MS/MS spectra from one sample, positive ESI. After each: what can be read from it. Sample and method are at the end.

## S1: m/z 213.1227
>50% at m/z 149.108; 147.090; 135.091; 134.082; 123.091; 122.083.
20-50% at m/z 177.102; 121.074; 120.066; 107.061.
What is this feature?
Best ion formula, uncertain: C10H17N2O3+. This ion alone may not settle the call. RT = 168 s

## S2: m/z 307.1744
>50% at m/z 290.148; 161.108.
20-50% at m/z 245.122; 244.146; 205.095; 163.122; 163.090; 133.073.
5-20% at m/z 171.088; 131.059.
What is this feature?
Mass differences fit NH3 to 290.148. Small ions: 163.122 C10H15N2+. RT = 169 s

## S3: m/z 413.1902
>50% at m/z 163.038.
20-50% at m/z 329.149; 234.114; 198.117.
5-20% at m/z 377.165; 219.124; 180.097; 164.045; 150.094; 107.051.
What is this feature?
Ion C19H29N2O8+, likely [M+H]+ of C19H28N2O8; structure open. This scan alone may not settle the call. RT = 170 s.
Ranked candidates for C19H28N2O8 [M+H]+: 0.12 O=C(C=Cc1ccc(O)c(O)c1)NCCCCNCC(=O)C(O)C(O)C(O)CO (in silico); 0.88 other

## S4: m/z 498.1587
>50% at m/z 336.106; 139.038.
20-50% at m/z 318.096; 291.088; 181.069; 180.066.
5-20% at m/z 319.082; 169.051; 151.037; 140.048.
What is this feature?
Ion C22H28NO12+, likely [M+H]+ of C22H27NO12; structure open. Likely class: Flavonoids. RT = 174 s

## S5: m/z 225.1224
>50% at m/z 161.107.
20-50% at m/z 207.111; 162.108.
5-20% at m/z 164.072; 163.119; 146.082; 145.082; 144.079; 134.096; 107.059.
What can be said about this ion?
Ion C11H17N2O3+, likely [M+H]+ of C11H16N2O3; structure open. This scan alone may not settle the call. RT = 176 s.
Ranked candidates for C11H16N2O3 [M+H]+: 0.23 Nifenalol, CC(C)NCC(O)c1ccc([N+](=O)[O-])cc1; 0.77 other

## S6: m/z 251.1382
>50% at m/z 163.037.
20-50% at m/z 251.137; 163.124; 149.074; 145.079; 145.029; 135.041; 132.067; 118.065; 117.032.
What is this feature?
Best ion formula, uncertain: C13H19N2O3+. This scan alone may not settle the call. Much of the strong signal is not assigned to this ion. RT = 180 s

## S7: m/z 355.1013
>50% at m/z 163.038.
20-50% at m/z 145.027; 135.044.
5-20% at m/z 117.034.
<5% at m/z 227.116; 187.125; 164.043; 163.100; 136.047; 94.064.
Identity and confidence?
Ion C16H19O9+, likely [M+H]+ of C16H18O9; structure open. Likely class: Cinnamic acids and derivatives. RT = 180 s.
Ranked candidates for C16H18O9 [M+H]+: 0.25 Chlorogenic Acid, O=C(C=Cc1ccc(O)c(O)c1)OC1CC(O)(C(=O)O)CC(O)C1O; 0.10 O=COC1(O)CC(O)C(O)C(OC(=O)C=Cc2ccc(O)c(O)c2)C1; 0.07 O=C(C=Cc1ccc(O)c(O)c1)OC1CC(O)CC(O)(C(=O)O)C1O; 0.06 Cryptochlorogenic acid, O=C(C=Cc1ccc(O)c(O)c1)OC1C(O)CC(O)(C(=O)O)CC1O; 0.52 other

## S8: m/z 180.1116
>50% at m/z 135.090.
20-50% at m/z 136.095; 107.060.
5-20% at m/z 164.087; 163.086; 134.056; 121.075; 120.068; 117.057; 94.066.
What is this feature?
Mass differences fit CH3NO to 135.090. Small ions: 107.060 C6H7N2+. RT = 190 s

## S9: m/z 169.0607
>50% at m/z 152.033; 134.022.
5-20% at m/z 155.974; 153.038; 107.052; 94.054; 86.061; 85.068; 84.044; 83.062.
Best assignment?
Best ion formula, uncertain: C7H9N2O3+. This spectrum alone may not be enough to confirm it. RT = 191 s

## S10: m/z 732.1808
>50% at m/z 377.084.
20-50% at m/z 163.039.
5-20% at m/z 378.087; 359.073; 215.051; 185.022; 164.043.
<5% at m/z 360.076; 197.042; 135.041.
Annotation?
Best ion formula, uncertain: C32H36NaO18+. The selected precursor is its M+1 isotope peak. RT = 192 s

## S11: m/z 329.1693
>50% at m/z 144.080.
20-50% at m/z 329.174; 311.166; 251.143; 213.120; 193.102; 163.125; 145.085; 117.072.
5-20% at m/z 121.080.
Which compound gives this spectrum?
Small ions: 144.080 C10H10N+. RT = 193 s

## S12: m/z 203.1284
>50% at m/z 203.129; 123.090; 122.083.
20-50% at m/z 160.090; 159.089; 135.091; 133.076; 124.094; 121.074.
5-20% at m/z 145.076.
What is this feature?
Best ion formula, uncertain: C11H15N4+. RT = 197 s

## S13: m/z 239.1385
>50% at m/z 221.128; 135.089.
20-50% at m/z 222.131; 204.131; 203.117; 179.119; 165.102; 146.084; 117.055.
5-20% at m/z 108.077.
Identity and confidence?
Best ion formula, uncertain: C12H19N2O3+. RT = 197 s.
Ranked candidates for C12H18N2O3 [M+H]+: 0.20 N-[3-[bis(2-hydroxyethyl)amino]phenyl]acetamide, CC(=O)Nc1cccc(N(CCO)CCO)c1; 0.05 CC(CC(=O)O)c1nc(CO)c2n1CCCC2; 0.04 O=C(O)CCCc1nc(CO)c2n1CCCC2; 0.71 other

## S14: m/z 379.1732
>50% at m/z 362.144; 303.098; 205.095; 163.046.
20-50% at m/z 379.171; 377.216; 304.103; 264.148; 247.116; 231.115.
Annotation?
Unknown. RT = 197 s

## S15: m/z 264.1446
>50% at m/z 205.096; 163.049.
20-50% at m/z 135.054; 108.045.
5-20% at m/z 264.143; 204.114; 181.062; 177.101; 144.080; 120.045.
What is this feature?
Best ion formula, uncertain: C12H18N5O2+. RT = 198 s

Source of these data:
Species: Solanum tuberosum
Acquired on: maXis Impact
Material: potato tuber
Flesh color: Purple
Treatment: Fries
Method: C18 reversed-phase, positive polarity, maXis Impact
Strain: Purple Majesty
Project: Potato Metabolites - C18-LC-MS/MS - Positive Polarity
